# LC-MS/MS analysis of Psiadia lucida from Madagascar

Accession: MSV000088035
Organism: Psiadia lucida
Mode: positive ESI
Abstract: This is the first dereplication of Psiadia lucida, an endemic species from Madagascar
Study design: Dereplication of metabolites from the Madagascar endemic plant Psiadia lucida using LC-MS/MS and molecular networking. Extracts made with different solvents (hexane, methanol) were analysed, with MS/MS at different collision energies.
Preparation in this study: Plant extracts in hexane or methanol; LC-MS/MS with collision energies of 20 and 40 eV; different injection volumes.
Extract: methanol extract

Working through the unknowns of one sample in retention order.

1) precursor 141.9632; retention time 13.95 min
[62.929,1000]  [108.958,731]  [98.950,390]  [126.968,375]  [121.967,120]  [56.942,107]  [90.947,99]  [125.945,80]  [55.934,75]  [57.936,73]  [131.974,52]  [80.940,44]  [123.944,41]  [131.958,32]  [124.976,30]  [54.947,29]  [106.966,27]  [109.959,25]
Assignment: Reads as inorganic or metal-containing ion.

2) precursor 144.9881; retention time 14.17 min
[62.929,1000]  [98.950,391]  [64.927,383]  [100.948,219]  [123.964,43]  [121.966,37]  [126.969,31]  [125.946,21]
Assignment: Reads as inorganic or metal-containing ion.

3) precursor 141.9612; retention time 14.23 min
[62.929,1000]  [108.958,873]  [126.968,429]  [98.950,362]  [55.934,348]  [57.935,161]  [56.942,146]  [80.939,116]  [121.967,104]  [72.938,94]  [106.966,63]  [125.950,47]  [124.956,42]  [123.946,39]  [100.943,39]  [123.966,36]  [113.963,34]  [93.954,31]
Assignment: Reads as inorganic or metal-containing ion.

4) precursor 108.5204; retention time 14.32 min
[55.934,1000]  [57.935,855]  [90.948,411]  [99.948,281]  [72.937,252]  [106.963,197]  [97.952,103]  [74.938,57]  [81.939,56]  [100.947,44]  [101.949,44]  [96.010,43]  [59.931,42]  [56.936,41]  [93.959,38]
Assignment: Reads as inorganic or metal-containing ion.

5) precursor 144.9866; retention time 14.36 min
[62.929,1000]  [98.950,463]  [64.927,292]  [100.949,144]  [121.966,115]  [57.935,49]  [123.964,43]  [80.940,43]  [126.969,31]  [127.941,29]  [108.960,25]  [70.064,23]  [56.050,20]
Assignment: Reads as inorganic or metal-containing ion.

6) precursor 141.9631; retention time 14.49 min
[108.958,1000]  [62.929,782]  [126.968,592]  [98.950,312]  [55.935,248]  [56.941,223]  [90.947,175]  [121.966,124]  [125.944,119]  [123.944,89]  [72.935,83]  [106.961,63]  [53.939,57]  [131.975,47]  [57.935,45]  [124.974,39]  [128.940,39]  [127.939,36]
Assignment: Reads as inorganic or metal-containing ion.

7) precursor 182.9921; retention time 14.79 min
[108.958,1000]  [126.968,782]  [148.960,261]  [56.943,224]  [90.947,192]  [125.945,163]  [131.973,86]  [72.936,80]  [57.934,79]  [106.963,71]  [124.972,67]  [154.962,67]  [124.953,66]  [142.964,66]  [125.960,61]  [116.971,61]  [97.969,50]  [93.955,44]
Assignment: Reads as inorganic or metal-containing ion.

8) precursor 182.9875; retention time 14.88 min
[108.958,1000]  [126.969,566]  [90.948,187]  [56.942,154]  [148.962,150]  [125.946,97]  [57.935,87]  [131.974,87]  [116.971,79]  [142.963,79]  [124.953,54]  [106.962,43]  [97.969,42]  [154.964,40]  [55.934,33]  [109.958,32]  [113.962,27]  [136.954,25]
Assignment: Reads as inorganic or metal-containing ion.

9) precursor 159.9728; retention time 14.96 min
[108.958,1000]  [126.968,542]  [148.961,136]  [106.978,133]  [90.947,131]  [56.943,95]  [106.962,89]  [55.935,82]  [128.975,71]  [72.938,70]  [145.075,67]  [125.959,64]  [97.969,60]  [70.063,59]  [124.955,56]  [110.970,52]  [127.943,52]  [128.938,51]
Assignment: Reads as inorganic or metal-containing ion.

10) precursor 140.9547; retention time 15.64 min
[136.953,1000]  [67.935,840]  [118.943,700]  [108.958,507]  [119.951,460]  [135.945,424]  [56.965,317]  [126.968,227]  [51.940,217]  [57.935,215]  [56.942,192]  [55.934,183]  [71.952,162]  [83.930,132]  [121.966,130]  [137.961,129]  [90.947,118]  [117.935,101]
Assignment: Reads as inorganic or metal-containing ion.

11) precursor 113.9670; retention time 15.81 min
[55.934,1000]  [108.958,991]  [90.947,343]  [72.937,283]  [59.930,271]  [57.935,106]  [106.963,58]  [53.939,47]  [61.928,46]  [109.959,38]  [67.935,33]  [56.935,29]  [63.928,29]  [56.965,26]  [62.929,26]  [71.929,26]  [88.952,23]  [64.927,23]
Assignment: Reads as inorganic or metal-containing ion.

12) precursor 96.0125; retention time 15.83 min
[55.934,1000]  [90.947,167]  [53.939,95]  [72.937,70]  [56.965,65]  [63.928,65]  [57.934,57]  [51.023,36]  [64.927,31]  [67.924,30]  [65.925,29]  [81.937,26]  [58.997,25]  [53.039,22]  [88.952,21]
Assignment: Reads as inorganic or metal-containing ion.

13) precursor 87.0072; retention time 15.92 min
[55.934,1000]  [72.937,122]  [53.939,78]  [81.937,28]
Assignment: Reads as inorganic or metal-containing ion.
